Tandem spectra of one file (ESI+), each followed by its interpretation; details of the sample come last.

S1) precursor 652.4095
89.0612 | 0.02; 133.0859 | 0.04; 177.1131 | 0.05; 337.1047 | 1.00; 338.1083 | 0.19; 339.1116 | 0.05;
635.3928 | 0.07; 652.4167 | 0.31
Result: Ion formula probably C28H62NO15+. Retention 3.0 min.

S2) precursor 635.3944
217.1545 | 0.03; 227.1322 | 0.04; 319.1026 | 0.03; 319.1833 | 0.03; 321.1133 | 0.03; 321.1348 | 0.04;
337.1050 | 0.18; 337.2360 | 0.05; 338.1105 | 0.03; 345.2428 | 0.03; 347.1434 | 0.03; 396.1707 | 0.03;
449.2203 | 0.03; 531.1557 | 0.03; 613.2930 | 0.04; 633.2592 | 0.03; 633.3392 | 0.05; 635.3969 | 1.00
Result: Ion formula probably C30H60NaO12+. This ion alone may not settle the call. Retention 5.7 min.

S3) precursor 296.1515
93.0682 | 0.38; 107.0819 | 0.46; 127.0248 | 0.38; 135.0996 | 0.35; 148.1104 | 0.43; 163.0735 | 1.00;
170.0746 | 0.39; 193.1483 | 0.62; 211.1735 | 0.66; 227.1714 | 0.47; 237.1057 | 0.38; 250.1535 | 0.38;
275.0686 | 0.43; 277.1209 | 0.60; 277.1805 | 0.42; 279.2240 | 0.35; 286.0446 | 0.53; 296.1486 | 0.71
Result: Low-mass fragments fit 135.0996 C6H15O3+. No formula scored well. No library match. Retention 2.9 min.

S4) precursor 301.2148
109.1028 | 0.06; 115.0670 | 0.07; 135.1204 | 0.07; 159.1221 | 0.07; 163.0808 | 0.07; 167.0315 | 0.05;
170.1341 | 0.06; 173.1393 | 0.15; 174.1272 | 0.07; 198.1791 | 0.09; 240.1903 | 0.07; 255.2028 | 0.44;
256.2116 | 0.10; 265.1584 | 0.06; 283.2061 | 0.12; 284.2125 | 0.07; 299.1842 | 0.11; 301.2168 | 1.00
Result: Ion formula probably C20H29O2+. Retention 5.2 min.

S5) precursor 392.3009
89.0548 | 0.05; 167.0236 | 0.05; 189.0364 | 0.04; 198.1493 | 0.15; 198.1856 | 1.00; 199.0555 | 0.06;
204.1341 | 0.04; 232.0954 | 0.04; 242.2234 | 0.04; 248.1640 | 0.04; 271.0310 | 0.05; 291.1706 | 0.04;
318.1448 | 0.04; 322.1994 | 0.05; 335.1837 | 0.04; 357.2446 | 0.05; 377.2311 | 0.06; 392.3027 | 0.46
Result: Likely formula C20H41NO6 ([M+H]+, ion C20H42NO6+). A better scan would help confirm this. (p = 0.76). Retention 4.7 min.
Structure candidates for C20H41NO6 [M+H]+, most likely first: CCCCCCCCCC(=O)NCCOCCOCCOCCOCCO (in silico): 16% | not listed: 84%
Annotated peaks: 198.1493 = C11H20NO2+ | 198.1856 = C12H24NO+ | 392.3027 = C20H42NO6+ (precursor)

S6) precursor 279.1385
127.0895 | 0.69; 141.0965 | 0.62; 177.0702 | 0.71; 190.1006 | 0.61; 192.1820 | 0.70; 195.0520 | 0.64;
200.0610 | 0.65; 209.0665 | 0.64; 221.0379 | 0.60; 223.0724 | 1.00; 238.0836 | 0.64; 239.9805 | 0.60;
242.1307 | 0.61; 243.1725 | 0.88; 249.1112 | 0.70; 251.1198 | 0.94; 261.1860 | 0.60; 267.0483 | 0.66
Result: Ion formula probably C19H19O2+. This ion alone may not settle the call. Much of the strong signal is not assigned to this ion. Retention 3.3 min.

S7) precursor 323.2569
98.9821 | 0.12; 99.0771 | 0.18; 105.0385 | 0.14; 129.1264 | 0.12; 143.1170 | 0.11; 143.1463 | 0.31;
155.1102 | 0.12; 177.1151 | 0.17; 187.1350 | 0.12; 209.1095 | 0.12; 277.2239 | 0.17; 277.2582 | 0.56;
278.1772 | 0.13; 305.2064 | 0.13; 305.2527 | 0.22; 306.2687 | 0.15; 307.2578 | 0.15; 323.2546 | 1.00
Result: Ion formula probably C20H35O3+. Much of the strong signal is not assigned to this ion. Retention 5.6 min.

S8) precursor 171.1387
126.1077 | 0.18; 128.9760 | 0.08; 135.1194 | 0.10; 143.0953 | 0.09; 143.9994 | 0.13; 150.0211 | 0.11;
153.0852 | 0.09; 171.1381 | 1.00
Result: Ion formula probably C10H19O2+. A better scan would help confirm this. Retention 4.8 min.

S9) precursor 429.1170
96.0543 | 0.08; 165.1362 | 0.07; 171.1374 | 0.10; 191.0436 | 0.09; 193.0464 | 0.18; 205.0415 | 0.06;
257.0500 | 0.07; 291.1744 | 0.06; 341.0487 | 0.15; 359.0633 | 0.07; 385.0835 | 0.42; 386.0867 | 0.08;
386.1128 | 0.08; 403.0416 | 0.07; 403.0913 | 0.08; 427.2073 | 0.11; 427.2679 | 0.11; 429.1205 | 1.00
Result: Precursor loses HNCO to 386.1128. No formula scored well. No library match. Retention 5.1 min.

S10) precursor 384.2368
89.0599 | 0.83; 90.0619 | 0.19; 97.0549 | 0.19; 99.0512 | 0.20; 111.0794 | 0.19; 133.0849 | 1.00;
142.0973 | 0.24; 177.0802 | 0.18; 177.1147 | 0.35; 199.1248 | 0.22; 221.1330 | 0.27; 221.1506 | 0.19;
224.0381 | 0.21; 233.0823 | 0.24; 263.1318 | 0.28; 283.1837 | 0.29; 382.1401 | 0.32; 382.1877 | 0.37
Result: Ion formula probably C20H34NO6+. Retention 3.2 min.

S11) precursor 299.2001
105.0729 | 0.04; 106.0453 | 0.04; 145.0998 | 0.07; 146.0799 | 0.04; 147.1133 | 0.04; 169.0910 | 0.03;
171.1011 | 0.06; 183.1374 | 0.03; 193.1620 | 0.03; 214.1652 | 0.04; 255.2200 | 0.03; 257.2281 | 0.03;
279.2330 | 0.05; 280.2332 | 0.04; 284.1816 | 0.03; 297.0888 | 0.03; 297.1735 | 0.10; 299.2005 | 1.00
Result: Ion formula probably C18H28NaO2+. This ion alone may not settle the call. Retention 4.9 min.

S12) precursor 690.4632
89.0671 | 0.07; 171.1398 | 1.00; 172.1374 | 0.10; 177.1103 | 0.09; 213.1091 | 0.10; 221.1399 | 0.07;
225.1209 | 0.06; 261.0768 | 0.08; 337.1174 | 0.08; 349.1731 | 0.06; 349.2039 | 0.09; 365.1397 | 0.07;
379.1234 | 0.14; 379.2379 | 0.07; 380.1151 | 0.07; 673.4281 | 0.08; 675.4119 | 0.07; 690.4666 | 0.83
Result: [M+NH4]+ of C32H64O14; best candidate, uncertain: CCCCCCCC(=O)OCCOCCOCCOCCOCCOCCOCCOCCOCCOCCOCCOCCO. Class: Fatty Acyls. A better scan would help confirm this. (p = 0.67). Retention 5.0 min.
Structure candidates for C32H64O14 [M+NH4]+, most likely first: CCCCCCCC(=O)OCCOCCOCCOCCOCCOCCOCCOCCOCCOCCOCCOCCO: 67% | not listed: 33%
Annotated peaks: 171.1398 = C10H19O2+ | 177.1103 = C8H17O4+ | 221.1399 = C10H21O5+ | 261.0768 = C14H13O5+ | 379.1234 = C15H23O11+ | 379.2379 = C29H31+ | 690.4666 = C32H68NO14+ (precursor)

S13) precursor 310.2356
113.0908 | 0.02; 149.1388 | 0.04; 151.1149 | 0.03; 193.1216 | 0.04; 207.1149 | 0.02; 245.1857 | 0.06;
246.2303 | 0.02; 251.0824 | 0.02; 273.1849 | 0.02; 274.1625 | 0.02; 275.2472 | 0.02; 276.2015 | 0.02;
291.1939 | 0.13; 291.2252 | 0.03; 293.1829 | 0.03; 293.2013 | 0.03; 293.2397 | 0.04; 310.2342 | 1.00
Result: Composition C16H33NNaO3+; not identified further. This ion alone may not settle the call. Retention 5.3 min.

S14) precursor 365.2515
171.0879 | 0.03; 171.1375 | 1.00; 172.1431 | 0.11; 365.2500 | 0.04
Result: Ion formula probably C18H37O7+. This ion alone may not settle the call. (p = 0.68). Retention 4.9 min.
Annotated peaks: 171.1375 = C10H19O2+ | 365.2500 = C18H37O7+ (precursor)

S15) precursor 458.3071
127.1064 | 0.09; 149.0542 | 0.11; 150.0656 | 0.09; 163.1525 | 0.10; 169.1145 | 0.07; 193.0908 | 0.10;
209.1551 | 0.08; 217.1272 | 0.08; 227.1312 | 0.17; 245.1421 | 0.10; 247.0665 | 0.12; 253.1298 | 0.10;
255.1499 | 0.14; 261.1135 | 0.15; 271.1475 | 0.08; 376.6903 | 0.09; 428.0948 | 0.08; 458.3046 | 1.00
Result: Composition C22H45NNaO7+; not identified further. This ion alone may not settle the call. Retention 4.8 min.

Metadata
Source given for the study: environmental samples
Acquired on: maXis
Material: soil swab near human cadaver
Treatment: cadaver decomposition
Setting: temperate forest facility
Method: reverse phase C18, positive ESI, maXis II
Project: Postmortem interval prediction using metabolomics - Soil samples during body decomposition
